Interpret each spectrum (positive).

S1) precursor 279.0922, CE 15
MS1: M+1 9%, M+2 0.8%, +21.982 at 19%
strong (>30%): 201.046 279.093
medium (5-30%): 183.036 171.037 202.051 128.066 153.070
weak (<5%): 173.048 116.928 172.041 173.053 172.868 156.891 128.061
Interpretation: Tentatively Triphenylphosphine oxide, O=P(c1ccccc1)(c1ccccc1)c1ccccc1 (C18H15OP, [M+H]+). Class: Benzene and substituted derivatives. A better scan would help confirm this. Confidence 0.67. Retention 22.7 min.
Possible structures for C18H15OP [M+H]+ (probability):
- Triphenylphosphine oxide, O=P(c1ccccc1)(c1ccccc1)c1ccccc1: 0.67
- none of these: 0.33
Peak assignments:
- 279.093 precursor
- 201.046 C12H10OP+ (loss of C6H6)

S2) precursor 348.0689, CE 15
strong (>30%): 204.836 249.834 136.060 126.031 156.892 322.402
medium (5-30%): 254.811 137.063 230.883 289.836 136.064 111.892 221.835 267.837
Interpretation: Best ion formula, uncertain: C10H15N5O7P+. Some main peaks are unassigned, so the spectrum may be mixed. The spectrum may be mixed. Retention 21.2 min.

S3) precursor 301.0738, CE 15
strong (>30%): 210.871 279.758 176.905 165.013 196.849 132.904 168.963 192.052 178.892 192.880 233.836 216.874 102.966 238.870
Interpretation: Ion formula C18H15NaOP+; adduct and structure open. Another ion of the same compound would help confirm this. Some main peaks are unassigned, so the spectrum may be mixed. The spectrum may be mixed. Retention 22.0 min.

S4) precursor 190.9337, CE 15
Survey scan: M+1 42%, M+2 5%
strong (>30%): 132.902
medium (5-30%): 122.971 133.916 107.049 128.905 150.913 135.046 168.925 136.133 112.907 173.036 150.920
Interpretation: Reads as inorganic or metal-containing ion. A better scan would help confirm this. Confidence 0.78. Retention 22.9 min.

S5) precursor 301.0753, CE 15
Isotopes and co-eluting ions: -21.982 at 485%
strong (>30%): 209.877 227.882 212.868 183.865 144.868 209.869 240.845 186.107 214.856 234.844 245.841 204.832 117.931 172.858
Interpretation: Best ion formula, uncertain: C18H15NaOP+. Another ion of the same compound would help confirm this. Some main peaks are unassigned, so the spectrum may be mixed. Retention 21.7 min.

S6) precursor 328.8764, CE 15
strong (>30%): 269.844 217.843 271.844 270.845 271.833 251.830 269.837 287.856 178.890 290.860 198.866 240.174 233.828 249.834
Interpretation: Unassigned. The spectrum may be mixed. Retention 20.6 min.

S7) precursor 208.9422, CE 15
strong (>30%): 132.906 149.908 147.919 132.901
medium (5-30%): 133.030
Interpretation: Reads as inorganic or metal-containing ion. Confidence 0.80. The spectrum may be mixed. Retention 22.6 min.

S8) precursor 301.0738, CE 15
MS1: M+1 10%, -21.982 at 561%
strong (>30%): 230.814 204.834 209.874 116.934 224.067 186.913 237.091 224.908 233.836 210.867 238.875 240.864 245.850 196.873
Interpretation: Best ion formula, uncertain: C18H15NaOP+. Another ion of the same compound would help confirm this. Some main peaks are unassigned, so the spectrum may be mixed. Retention 20.8 min.

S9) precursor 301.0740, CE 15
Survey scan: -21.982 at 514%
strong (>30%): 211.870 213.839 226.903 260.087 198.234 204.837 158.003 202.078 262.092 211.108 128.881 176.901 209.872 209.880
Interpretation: Ion formula C18H15NaOP+; adduct and structure open. Another ion of the same compound would help confirm this. Some main peaks are unassigned, so the spectrum may be mixed. Retention 21.1 min.

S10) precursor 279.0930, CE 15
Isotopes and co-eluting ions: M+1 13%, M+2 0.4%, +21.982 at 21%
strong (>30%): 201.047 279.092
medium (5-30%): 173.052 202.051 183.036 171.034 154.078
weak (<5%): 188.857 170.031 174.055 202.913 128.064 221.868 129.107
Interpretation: Tentatively Triphenylphosphine oxide, O=P(c1ccccc1)(c1ccccc1)c1ccccc1 (C18H15OP, [M+H]+). A better scan would help confirm this. Confidence 0.69. Retention 21.5 min.
Possible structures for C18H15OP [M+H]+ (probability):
- Triphenylphosphine oxide, O=P(c1ccccc1)(c1ccccc1)c1ccccc1: 0.69
- none of these: 0.31
Peak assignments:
- 279.092 precursor
- 201.047 C12H10OP+ (loss of C6H6)

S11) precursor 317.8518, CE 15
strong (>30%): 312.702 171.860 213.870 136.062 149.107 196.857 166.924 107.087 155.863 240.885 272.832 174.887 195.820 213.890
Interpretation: Losses from the precursor: CH3NO to 272.832. Fragments with one fitting formula: 107.087 C8H11+. The spectrum may be mixed. Retention 21.3 min.

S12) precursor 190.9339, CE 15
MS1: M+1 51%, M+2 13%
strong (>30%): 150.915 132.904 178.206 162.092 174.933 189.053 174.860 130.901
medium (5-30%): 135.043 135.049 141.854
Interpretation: Reads as inorganic or metal-containing ion. A better scan would help confirm this. Confidence 0.78. Retention 21.1 min.

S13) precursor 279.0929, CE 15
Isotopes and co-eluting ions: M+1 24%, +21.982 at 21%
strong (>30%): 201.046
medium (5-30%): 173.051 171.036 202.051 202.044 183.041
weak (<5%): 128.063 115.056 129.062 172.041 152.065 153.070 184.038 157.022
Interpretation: Tentatively Triphenylphosphine oxide, O=P(c1ccccc1)(c1ccccc1)c1ccccc1 (C18H15OP, [M+H]+). Class: Benzene and substituted derivatives. A better scan would help confirm this. Confidence 0.70. Retention 20.6 min.
Possible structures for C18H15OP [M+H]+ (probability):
- Triphenylphosphine oxide, O=P(c1ccccc1)(c1ccccc1)c1ccccc1: 0.70
- none of these: 0.30
Peak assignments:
- 201.046 C12H10OP+ (loss of C6H6)

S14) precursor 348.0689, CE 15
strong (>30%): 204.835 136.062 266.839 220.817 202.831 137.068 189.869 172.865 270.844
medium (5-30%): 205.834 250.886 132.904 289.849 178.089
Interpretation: Best ion formula, uncertain: C10H15N5O7P+. Some main peaks are unassigned, so the spectrum may be mixed. The spectrum may be mixed. Retention 20.8 min.

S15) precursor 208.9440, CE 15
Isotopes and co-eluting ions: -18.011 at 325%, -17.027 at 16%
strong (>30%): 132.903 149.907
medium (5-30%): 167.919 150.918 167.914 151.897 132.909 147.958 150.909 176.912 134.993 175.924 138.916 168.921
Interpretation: Reads as inorganic or metal-containing ion. Confidence 0.80. Retention 22.8 min.

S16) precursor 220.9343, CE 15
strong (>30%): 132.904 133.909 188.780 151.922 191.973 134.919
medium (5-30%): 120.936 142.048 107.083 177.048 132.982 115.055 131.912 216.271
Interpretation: Unassigned. The spectrum may be mixed. Retention 22.7 min.

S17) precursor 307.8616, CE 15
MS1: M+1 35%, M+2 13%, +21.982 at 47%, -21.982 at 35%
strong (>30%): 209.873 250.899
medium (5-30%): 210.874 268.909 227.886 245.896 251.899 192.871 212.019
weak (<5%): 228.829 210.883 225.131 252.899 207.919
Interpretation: Reads as inorganic or metal-containing ion. Confidence 0.80. Retention 20.8 min.

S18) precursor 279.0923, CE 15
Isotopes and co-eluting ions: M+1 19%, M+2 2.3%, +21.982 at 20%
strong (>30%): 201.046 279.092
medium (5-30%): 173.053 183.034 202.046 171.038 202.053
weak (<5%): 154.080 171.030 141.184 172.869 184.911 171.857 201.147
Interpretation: Tentatively Triphenylphosphine oxide, O=P(c1ccccc1)(c1ccccc1)c1ccccc1 (C18H15OP, [M+H]+). A better scan would help confirm this. Confidence 0.69. Retention 22.4 min.
Possible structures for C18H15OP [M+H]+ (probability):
- Triphenylphosphine oxide, O=P(c1ccccc1)(c1ccccc1)c1ccccc1: 0.69
- none of these: 0.31
Peak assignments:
- 279.092 precursor
- 201.046 C12H10OP+ (loss of C6H6)

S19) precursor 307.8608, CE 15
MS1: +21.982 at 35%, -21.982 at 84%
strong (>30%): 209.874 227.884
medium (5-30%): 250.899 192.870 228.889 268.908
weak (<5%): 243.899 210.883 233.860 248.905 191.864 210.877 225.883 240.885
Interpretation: Reads as inorganic or metal-containing ion. Confidence 0.80. Retention 22.3 min.

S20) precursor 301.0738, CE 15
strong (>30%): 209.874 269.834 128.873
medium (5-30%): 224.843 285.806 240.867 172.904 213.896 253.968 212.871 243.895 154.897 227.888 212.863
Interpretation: Ion formula C18H15NaOP+; adduct and structure open. Another ion of the same compound would help confirm this. Some main peaks are unassigned, so the spectrum may be mixed. The spectrum may be mixed. Retention 22.9 min.

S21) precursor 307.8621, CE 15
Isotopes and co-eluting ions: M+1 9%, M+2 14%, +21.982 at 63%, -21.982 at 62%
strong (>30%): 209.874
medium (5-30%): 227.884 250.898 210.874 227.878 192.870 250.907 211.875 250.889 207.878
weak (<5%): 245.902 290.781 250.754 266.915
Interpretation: Reads as inorganic or metal-containing ion. Confidence 0.80. Retention 21.4 min.

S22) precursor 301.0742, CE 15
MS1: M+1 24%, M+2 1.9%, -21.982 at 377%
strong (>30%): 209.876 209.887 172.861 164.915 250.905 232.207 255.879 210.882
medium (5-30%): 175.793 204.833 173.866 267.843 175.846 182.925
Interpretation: Ion formula C18H15NaOP+; adduct and structure open. Another ion of the same compound would help confirm this. Some main peaks are unassigned, so the spectrum may be mixed. Retention 22.3 min.

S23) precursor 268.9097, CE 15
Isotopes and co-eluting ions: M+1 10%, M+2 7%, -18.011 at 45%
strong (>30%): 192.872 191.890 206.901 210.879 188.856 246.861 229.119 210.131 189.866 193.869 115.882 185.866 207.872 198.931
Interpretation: Not annotated. Retention 21.5 min.

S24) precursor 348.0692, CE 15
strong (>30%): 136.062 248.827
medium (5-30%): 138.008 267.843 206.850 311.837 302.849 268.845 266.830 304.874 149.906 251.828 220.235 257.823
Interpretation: Best ion formula, uncertain: C10H15N5O7P+. Some main peaks are unassigned, so the spectrum may be mixed. The spectrum may be mixed. Retention 22.3 min.

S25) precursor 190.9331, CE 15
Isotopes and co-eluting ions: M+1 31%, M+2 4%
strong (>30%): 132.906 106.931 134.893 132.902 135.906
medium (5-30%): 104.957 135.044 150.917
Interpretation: Reads as inorganic or metal-containing ion. A better scan would help confirm this. Confidence 0.78. Retention 21.4 min.

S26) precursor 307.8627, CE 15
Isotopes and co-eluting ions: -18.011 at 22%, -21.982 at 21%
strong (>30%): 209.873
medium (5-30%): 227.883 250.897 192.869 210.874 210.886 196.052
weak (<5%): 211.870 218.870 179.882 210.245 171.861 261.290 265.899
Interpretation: Reads as inorganic or metal-containing ion. A better scan would help confirm this. Confidence 0.67. Retention 20.5 min.

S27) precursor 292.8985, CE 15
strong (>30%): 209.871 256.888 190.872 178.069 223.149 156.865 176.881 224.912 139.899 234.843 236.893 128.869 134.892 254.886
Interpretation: Not annotated. The spectrum may be mixed. Retention 21.7 min.

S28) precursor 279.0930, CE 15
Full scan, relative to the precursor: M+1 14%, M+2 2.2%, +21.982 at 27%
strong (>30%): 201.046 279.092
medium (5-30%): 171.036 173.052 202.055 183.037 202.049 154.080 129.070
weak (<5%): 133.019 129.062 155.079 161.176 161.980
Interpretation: Tentatively Triphenylphosphine oxide, O=P(c1ccccc1)(c1ccccc1)c1ccccc1 (C18H15OP, [M+H]+). Confidence 0.68. Retention 21.8 min.
Possible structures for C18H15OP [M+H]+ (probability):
- Triphenylphosphine oxide, O=P(c1ccccc1)(c1ccccc1)c1ccccc1: 0.68
- none of these: 0.32
Peak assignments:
- 279.092 precursor
- 202.055 C12H11OP+•
- 201.046 C12H10OP+ (loss of C6H6)

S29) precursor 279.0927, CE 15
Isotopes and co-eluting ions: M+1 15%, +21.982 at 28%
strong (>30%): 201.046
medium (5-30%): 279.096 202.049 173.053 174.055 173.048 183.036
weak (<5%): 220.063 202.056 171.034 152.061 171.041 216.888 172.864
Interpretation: Tentatively Triphenylphosphine oxide, O=P(c1ccccc1)(c1ccccc1)c1ccccc1 (C18H15OP, [M+H]+). Class: Benzene and substituted derivatives. A better scan would help confirm this. Confidence 0.67. Retention 20.9 min.
Possible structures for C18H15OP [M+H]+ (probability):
- Triphenylphosphine oxide, O=P(c1ccccc1)(c1ccccc1)c1ccccc1: 0.67
- none of these: 0.33
Peak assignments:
- 279.096 precursor
- 201.046 C12H10OP+ (loss of C6H6)

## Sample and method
MS platform: Waters SYNAPT G2-S
